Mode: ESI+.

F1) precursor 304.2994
[304.300, 100] = C21H38N+ (precursor)
[91.054, 51] = C7H7+
[212.238, 28] = C14H30N+ (loss of C7H8)
[58.066, 15] = C3H8N+
[90.977, 5]
[81.070, 2]
Which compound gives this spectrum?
[M]+ of C21H38N; a weak lead is Benzododecinium, CCCCCCCCCCCC[N+](C)(C)Cc1ccccc1 or something close to it. Class: Benzene and substituted derivatives. Retention 272 s.
Candidates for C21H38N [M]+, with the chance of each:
Benzododecinium, CCCCCCCCCCCC[N+](C)(C)Cc1ccccc1, p=69%
not listed, p=31%

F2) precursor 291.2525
[89.060, 100]
[71.086, 31] = C5H11+
[57.070, 29] = C4H9+
[85.101, 28] = C6H13+
[151.097, 23] = C6H15O4+
[133.086, 14]
[249.185, 9]
[107.070, 4]
[80.948, 3]
What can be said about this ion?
[M+H]+ of C16H34O4; probably 2-[2-(2-decoxyethoxy)ethoxy]ethanol, CCCCCCCCCCOCCOCCOCCO or a near isomer. Class: Organooxygen compounds. Retention 264 s.
Candidates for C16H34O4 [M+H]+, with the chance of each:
2-[2-(2-decoxyethoxy)ethoxy]ethanol, CCCCCCCCCCOCCOCCOCCO, p=72%
2-[2-[2-(8-methylnonoxy)ethoxy]ethoxy]ethanol, CC(C)CCCCCCCOCCOCCOCCO, p=3%
not listed, p=25%

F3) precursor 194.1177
[194.118, 100] = C11H16NO2+ (precursor)
[135.044, 54] = C8H7O2+ (loss of C3H9N)
[58.066, 17] = C3H8N+
[107.049, 3] = C7H7O+ (loss of C4H9NO)
[89.060, 3]
[136.048, 2]
Identity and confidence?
Ion C11H16NO2+, likely [M]+ of C11H16NO2; structure open. Retention 278 s.
Candidates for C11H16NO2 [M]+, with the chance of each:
(4-carboxyphenyl)methyl-trimethylazanium, C[N+](C)(C)Cc1ccc(C(=O)O)cc1, p=57%
(3-carboxyphenyl)methyl-trimethylazanium, C[N+](C)(C)Cc1cccc(C(=O)O)c1, p=6%
not listed, p=37%

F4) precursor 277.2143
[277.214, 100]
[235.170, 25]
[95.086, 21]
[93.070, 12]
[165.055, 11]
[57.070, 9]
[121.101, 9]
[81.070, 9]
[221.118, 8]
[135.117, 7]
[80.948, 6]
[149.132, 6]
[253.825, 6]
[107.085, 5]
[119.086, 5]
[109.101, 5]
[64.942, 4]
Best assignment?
Low-mass fragments fit 149.132 C11H17+, 135.117 C10H15+, 119.086 C9H11+, 109.101 C8H13+, 107.085 C8H11+, 95.086 C7H11+, 81.070 C6H9+, 57.070 C4H9+. No formula scored well. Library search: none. Retention 265 s.

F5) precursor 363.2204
[73.029, 100] = C3H5O2+
[105.001, 95] = C3H5O2S+
[57.070, 54] = C4H9+
[71.086, 49] = C5H11+
[85.101, 34] = C6H13+
[177.022, 18] = C6H9O4S+
[55.018, 13] = C3H3O+
[99.117, 4] = C7H15+
[123.011, 3]
[77.006, 3]
What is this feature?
Best ion formula, uncertain: C18H35O5S+. Retention 270 s.
Candidates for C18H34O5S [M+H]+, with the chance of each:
CCCCCCCCCCCCOC(=O)CCS(=O)CCC(=O)O (in silico), p=17%
not listed, p=83%

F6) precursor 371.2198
[371.219, 100] = C21H32NaO4+ (precursor)
[89.060, 12]
[313.173, 8]
[73.029, 4] = C3H5O2+
[95.085, 4] = C7H11+
[133.086, 3]
[109.101, 2] = C8H13+
[194.942, 2]
[94.907, 2]
Which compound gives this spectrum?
Best ion formula, uncertain: C21H32NaO4+. Retention 263 s.

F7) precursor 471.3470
[471.347, 100] = C30H47O4+ (precursor)
[189.164, 14] = C14H21+
[119.086, 14] = C9H11+
[95.086, 6] = C7H11+
[175.148, 5] = C13H19+
[235.170, 5] = C15H23O2+
[80.948, 4]
[135.118, 4] = C10H15+
[121.101, 4] = C9H13+
[123.117, 4] = C9H15+
[101.071, 4]
[191.181, 3]
[141.869, 3]
[183.794, 3]
[133.101, 3] = C10H13+
Which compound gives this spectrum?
[M+H]+ of C30H46O4; a weak lead is enoxolone, CC1(C(=O)O)CCC2(C)CCC3(C)C(=CC(=O)C4C5(C)CCC(O)C(C)(C)C5CCC43C)C2C1 or something close to it. Retention 267 s.
Candidates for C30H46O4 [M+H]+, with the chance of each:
enoxolone, CC1(C(=O)O)CCC2(C)CCC3(C)C(=CC(=O)C4C5(C)CCC(O)C(C)(C)C5CCC43C)C2C1, p=47%
11-Keto-beta-boswellic acid, CC1CCC2(C)CCC3(C)C(=CC(=O)C4C5(C)CCC(O)C(C)(C(=O)O)C5CCC43C)C2C1C, p=7%
Obtusilin, CC1CCC2(C(=O)O)CCC3(C)C(=CC(=O)C4C5(C)CCC(O)C(C)(C)C5CCC43C)C2C1C, p=6%
COC(=O)C1CCC2(C)CCC3(C)C(=CC(=O)C4C5(C)CCC(O)C(C)(C)C5CCC43C)C2C1, p=4%
CC1(C=O)CCC2(C(=O)O)CCC3(C)C(=CCC4C5(C)CCC(O)C(C)(C)C5CCC43C)C2C1, p=3%
not listed, p=33%

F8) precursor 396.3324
[89.060, 100] = C4H9O2+
[133.086, 47] = C6H13O3+
[379.309, 32]
[57.070, 22] = C4H9+
[71.086, 21] = C5H11+
[85.101, 20] = C6H13+
[355.189, 11]
[239.149, 11] = C10H23O6+
[80.948, 9]
[101.071, 6]
[177.112, 6] = C8H17O4+
[151.096, 6] = C6H15O4+
[317.115, 5]
[56.948, 5]
[94.127, 5]
[103.945, 5]
Best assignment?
[M+NH4]+ of C20H42O6; a weak lead is 2-[2-[2-[2-(2-decoxyethoxy)ethoxy]ethoxy]ethoxy]ethanol, CCCCCCCCCCOCCOCCOCCOCCOCCO or something close to it. Class: Organooxygen compounds. Retention 264 s.
Candidates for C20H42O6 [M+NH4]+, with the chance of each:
2-[2-[2-[2-(2-decoxyethoxy)ethoxy]ethoxy]ethoxy]ethanol, CCCCCCCCCCOCCOCCOCCOCCOCCO, p=51%
CCCCC(C)CCCCOCCOCCOCCOCCOCCO, p=6%
CCCCCCC(C)CCOCCOCCOCCOCCOCCO, p=5%
CC(C)CCCCCCCOCCOCCOCCOCCOCCO, p=4%
CCCCCC(C)CCCOCCOCCOCCOCCOCCO, p=4%
not listed, p=30%

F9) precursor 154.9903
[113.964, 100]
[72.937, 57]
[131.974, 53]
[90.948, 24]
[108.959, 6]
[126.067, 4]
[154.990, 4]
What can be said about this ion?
Reads as inorganic or metal-containing ion. Retention 264 s.

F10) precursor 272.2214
[90.055, 100] = C3H8NO2+
[57.070, 12] = C4H9+
[95.086, 10] = C7H11+
[109.101, 6] = C8H13+
[71.086, 5] = C5H11+
[81.070, 3]
[230.140, 3]
[254.247, 3]
Annotation?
[M+H]+ of C15H29NO3; probably 2-(dodecanoylamino)propanoic acid, CCCCCCCCCCCC(=O)NC(C)C(=O)O or a near isomer. Class: Carboxylic acids and derivatives. Retention 256 s.
Candidates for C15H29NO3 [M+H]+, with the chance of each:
2-(dodecanoylamino)propanoic acid, CCCCCCCCCCCC(=O)NC(C)C(=O)O, p=40%
N-Dodecanoyl-N-methylglycine, CCCCCCCCCCCC(=O)N(C)CC(=O)O, p=17%
not listed, p=43%

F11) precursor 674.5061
[89.060, 100] = C4H9O2+
[133.086, 47] = C6H13O3+
[57.070, 21] = C4H9+
[71.086, 18] = C5H11+
[85.101, 16] = C6H13+
[177.113, 14] = C8H17O4+
[87.044, 8] = C4H7O2+
[73.065, 5] = C4H9O+
[117.091, 4] = C6H13O2+
What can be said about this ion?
[M+NH4]+ of C33H68O12; a weak lead is CCCCCCCCCCCOCCOCCOCCOCCOCCOCCOCCOCCOCCOCCOCCO or something close to it. Class: Organooxygen compounds. Retention 276 s.
Candidates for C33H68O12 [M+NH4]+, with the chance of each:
CCCCCCCCCCCOCCOCCOCCOCCOCCOCCOCCOCCOCCOCCOCCO, p=66%
not listed, p=34%

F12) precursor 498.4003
[89.060, 100] = C4H9O2+
[133.086, 55] = C6H13O3+
[57.070, 20] = C4H9+
[71.086, 17] = C5H11+
[85.101, 17] = C6H13+
[327.201, 16] = C14H31O8+
[177.112, 13] = C8H17O4+
[481.374, 6] = C25H53O8+ (loss of NH3)
[73.065, 5] = C4H9O+
[87.044, 4]
[117.091, 3]
[107.071, 3]
[99.117, 3]
[447.346, 3]
[283.176, 3]
[287.258, 3]
[155.179, 3]
What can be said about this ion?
[M+NH4]+ of C25H52O8; a weak lead is CCCCCCCCCCCOCCOCCOCCOCCOCCOCCOCCO or something close to it. Class: Organooxygen compounds. Retention 278 s.
Candidates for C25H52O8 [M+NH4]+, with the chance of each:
CCCCCCCCCCCOCCOCCOCCOCCOCCOCCOCCO, p=54%
not listed, p=46%

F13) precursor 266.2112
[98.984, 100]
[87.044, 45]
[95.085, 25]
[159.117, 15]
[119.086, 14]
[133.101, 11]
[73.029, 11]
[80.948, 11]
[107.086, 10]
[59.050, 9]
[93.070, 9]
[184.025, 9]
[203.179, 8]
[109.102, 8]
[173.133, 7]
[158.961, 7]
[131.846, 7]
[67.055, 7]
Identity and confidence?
Best ion formula, uncertain: C16H28NO2+. This ion alone may not settle the call. Retention 258 s.

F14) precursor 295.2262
[277.216, 100] = C18H29O2+ (loss of H2O)
[151.112, 61] = C10H15O+
[81.070, 43] = C6H9+
[93.070, 40] = C7H9+
[67.055, 36] = C5H7+
[105.070, 35] = C8H9+
[107.086, 34] = C8H11+
[69.070, 32] = C5H9+
[95.086, 30] = C7H11+
[109.101, 29] = C8H13+
[147.117, 26] = C11H15+
[95.049, 25] = C6H7O+
[133.101, 21] = C10H13+
[90.977, 21]
[81.034, 20] = C5H5O+
[121.101, 20] = C9H13+
[83.086, 19] = C6H11+
[119.086, 18] = C9H11+
What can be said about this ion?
Tentatively the lipid FA 18:3;O (C18H30O3, [M+H]+). Retention 273 s.

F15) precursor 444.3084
[199.073, 100] = C6H16O5P+
[299.161, 79] = C12H28O6P+
[57.070, 54] = C4H9+
[399.251, 48] = C18H40O7P+ (loss of C2H7N)
[101.096, 39] = C6H13O+
[83.086, 27] = C6H11+
[55.055, 19] = C4H7+
[119.086, 17] = C9H11+
[89.060, 14] = C4H9O2+
[143.011, 11] = C2H8O5P+
[120.089, 6]
[73.029, 4] = C3H5O2+
[133.086, 4] = C6H13O3+
[80.948, 4]
[98.985, 4]
[400.256, 4]
[300.165, 4]
[225.090, 3]
Best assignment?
Ion C20H47NO7P+, likely [M+NH4]+ of C20H43O7P; structure open. Class: Organic phosphoric acids and derivatives. Retention 273 s.

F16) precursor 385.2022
[313.180, 100] = C15H30NaO3S+ (loss of C3H4O2)
[385.202, 43] = C18H34NaO5S+ (precursor)
[144.993, 36] = C3H6NaO3S+
[263.198, 8] = C15H28NaO2+
[314.184, 6]
[95.010, 5] = C3H4NaO2+
Annotation?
Best ion formula, uncertain: C18H34NaO5S+. Retention 270 s.
Candidates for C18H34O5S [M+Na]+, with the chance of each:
CCCCCCCCCCCCOC(=O)CCS(=O)CCC(=O)O (in silico), p=13%
not listed, p=87%

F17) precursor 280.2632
[149.024, 100]
[95.086, 65] = C7H11+
[81.070, 52] = C6H9+
[57.070, 46] = C4H9+
[67.055, 37] = C5H7+
[109.101, 36] = C8H13+
[150.027, 31]
[263.237, 29] = C18H31O+ (loss of NH3)
[69.070, 28] = C5H9+
[121.101, 27] = C9H13+
[123.117, 25] = C9H15+
[83.086, 24] = C6H11+
[119.086, 22] = C9H11+
[135.117, 20] = C10H15+
[147.117, 13] = C11H15+
[93.070, 13] = C7H9+
[107.085, 13] = C8H11+
[133.101, 12] = C10H13+
What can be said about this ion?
Ion formula C18H34NO+; adduct and structure open. Retention 278 s.

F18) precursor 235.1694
[235.169, 100] = C15H23O2+ (precursor)
[179.107, 25] = C11H15O2+ from *c1cc(C=O)cc(C(C)(C)C)c1O
[57.070, 20] = C4H9+ from *C(C)(C)C
[123.044, 2] = C7H7O2+
[180.110, 1]
What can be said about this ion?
Likely 3,5-Ditert-butyl-4-hydroxybenzaldehyde, CC(C)(C)c1cc(C=O)cc(C(C)(C)C)c1O (C15H22O2, [M+H]+). Retention 263 s.
Candidates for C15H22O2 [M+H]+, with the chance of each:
3,5-Ditert-butyl-4-hydroxybenzaldehyde, CC(C)(C)c1cc(C=O)cc(C(C)(C)C)c1O, p=88%
3,5-Di-tert-butylsalicylaldehyde, CC(C)(C)c1cc(C=O)c(O)c(C(C)(C)C)c1, p=6%
not listed, p=6%

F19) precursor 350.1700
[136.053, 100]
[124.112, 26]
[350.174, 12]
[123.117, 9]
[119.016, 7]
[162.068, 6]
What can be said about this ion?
Low-mass fragments fit 124.112 C8H14N+, 123.117 C9H15+. No formula scored well. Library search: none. Retention 265 s.

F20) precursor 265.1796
[265.180, 100] = C16H25O3+ (precursor)
[87.044, 50] = C4H7O2+
[80.948, 18]
[95.086, 10] = C7H11+
[119.086, 9] = C9H11+
[109.058, 7]
[55.067, 5]
Identity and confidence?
Best ion formula, uncertain: C16H25O3+. Retention 261 s.
Candidates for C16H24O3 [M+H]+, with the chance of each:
COc1c(C(C)(C)C)cc(C)cc1C1(C)OCCO1, p=12%
not listed, p=88%

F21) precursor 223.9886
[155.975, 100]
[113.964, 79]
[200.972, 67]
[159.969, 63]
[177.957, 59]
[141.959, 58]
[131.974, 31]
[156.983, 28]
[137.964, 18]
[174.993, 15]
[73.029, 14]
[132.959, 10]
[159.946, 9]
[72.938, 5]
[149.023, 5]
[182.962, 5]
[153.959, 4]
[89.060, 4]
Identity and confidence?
Reads as inorganic or metal-containing ion. Retention 269 s.

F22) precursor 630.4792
[89.060, 100] = C4H9O2+
[133.086, 50] = C6H13O3+
[57.070, 21] = C4H9+
[85.101, 18] = C6H13+
[71.086, 16] = C5H11+
[177.113, 14] = C8H17O4+
[87.044, 7] = C4H7O2+
[73.065, 6] = C4H9O+
[117.091, 6] = C6H13O2+
[99.117, 4]
Annotation?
[M+NH4]+ of C31H64O11; a weak lead is CCCCCCCCCCCOCCOCCOCCOCCOCCOCCOCCOCCOCCOCCO or something close to it. Class: Organooxygen compounds. Retention 277 s.
Candidates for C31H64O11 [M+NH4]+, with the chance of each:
CCCCCCCCCCCOCCOCCOCCOCCOCCOCCOCCOCCOCCOCCO, p=61%
not listed, p=39%

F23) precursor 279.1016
[223.076, 100] = C15H11O2+ (loss of C3H4O)
[81.070, 67] = C6H9+
[95.086, 65]
[251.070, 61] = C16H11O3+ (loss of C2H4)
[195.081, 56] = C14H11O+ (loss of C4H4O2)
[67.055, 54] = C5H7+
[167.086, 50] = C13H11+
[109.101, 31]
[149.023, 19] = C8H5O3+
[233.060, 16] = C16H9O2+ (loss of C2H6O)
[123.117, 16]
[80.948, 14]
[107.086, 13]
[69.070, 12]
[93.070, 10] = C7H9+
[179.085, 9] = C14H11+
[57.070, 9]
[121.101, 6]
What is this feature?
Ion C18H15O3+, likely [M+H]+ of C18H14O3; structure open. Retention 262 s.
Candidates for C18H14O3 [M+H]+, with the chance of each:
2-ethoxy-3-phenylnaphthalene-1,4-dione, CCOC1=C(c2ccccc2)C(=O)c2ccccc2C1=O, p=35%
2-ethoxy-6-phenylnaphthalene-1,4-dione, CCOC1=CC(=O)c2cc(-c3ccccc3)ccc2C1=O, p=5%
not listed, p=60%

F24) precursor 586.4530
[89.060, 100] = C4H9O2+
[133.086, 57] = C6H13O3+
[71.086, 23] = C5H11+
[57.070, 21] = C4H9+
[85.101, 20] = C6H13+
[177.112, 18] = C8H17O4+
[87.044, 7] = C4H7O2+
[73.065, 7] = C4H9O+
[117.091, 6] = C6H13O2+
[415.254, 5] = C18H39O10+
[155.180, 4]
[99.117, 4]
What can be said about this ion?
[M+NH4]+ of C29H60O10; a weak lead is CCCCCCCCCCCOCCOCCOCCOCCOCCOCCOCCOCCOCCO or something close to it. Class: Organooxygen compounds. Retention 277 s.
Candidates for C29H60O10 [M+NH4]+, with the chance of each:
CCCCCCCCCCCOCCOCCOCCOCCOCCOCCOCCOCCOCCO, p=62%
not listed, p=38%

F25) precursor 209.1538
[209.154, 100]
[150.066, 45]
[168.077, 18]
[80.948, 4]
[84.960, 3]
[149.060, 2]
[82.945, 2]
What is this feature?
Ion formula C13H21O2+; adduct and structure open. A better scan would help confirm this. Retention 262 s.

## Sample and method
Source given for the study: environmental samples
MS platform: Q Exactive
Study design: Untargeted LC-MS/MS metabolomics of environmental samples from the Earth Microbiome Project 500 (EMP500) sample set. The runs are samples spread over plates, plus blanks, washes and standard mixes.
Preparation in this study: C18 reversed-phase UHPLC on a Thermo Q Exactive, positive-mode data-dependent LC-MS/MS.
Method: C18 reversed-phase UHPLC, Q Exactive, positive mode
Title: EMP 500 Metabolomics
Accession: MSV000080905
